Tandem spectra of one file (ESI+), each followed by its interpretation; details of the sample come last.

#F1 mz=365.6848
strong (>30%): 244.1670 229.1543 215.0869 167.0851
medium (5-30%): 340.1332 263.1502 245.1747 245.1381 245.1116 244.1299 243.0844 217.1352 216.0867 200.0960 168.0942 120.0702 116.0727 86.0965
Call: By mass alone: 86.0965 C5H12N+. No formula scored well. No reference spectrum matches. RT 2.9 min.

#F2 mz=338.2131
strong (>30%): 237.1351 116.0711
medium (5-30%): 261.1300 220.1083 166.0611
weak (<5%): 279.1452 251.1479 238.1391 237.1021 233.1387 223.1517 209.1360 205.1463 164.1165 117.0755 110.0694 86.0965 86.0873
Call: By mass alone: 116.0711 C5H10NO2+. Candidate ion formulas, none certain: C15H32NO7+ (70% of fragment height). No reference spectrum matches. RT 3.0 min.

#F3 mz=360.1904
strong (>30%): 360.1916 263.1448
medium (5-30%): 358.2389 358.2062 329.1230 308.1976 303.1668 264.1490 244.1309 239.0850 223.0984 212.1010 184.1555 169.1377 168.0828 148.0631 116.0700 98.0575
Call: By mass alone: 116.0700 C5H10NO2+. Candidate ion formulas, none certain: C19H26N3O4+ (72% of fragment height). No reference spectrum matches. RT 3.0 min.

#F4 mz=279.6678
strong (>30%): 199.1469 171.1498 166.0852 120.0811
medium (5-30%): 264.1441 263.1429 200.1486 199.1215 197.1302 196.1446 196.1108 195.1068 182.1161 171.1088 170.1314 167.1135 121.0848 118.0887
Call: No formula scored well. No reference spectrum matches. RT 3.0 min.

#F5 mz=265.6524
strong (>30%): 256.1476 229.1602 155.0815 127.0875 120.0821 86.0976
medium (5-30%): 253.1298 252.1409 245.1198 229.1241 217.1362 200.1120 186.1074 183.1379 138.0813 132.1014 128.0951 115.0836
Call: No formula scored well. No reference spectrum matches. RT 3.1 min.

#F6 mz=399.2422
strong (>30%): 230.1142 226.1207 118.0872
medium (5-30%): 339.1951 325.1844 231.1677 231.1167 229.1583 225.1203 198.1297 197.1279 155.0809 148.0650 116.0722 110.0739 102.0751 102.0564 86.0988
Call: By mass alone: 118.0872 C5H12NO2+, 116.0722 C5H10NO2+, 102.0564 C4H8NO2+. No formula scored well. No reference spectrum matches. RT 3.2 min.

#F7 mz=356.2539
strong (>30%): 356.2543 [C18H34N3O4+ precursor] 243.1693 [C12H23N2O3+]
medium (5-30%): 244.1735 239.1767 [C13H23N2O2+] 211.1815 [C12H23N2O+] 154.1605 [C10H20N+]
weak (<5%): 263.1482 243.1205 240.1848 227.1789 [C17H23+] 212.1834 207.1148 197.1623 166.0278 156.1271 155.1495 154.1257 98.0950 [C6H12N+]
Call: Ion C18H34N3O4+, likely [M+H]+ of C18H33N3O4; structure open. Likely class: Carboxylic acids and derivatives. This scan alone may not settle the call. (p = 0.75). RT 3.2 min.

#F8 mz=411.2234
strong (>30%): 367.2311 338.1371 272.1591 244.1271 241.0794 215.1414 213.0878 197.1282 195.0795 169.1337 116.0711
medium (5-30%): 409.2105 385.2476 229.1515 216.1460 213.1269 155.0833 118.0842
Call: By mass alone: 116.0711 C5H10NO2+. No formula scored well. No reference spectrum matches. RT 3.2 min.

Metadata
Organism or sample type: Staphylococcus epidermidis
MS platform: maXis
Preparation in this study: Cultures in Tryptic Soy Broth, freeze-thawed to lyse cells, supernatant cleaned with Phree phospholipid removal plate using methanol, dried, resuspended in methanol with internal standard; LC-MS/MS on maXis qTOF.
Sample metadata: setting: healthy human skin isolate; material: bacterial culture supernatant extract; extract: methanol; medium: Tryptic Soy Broth
Project: Staphylococcus healthy skin isolates
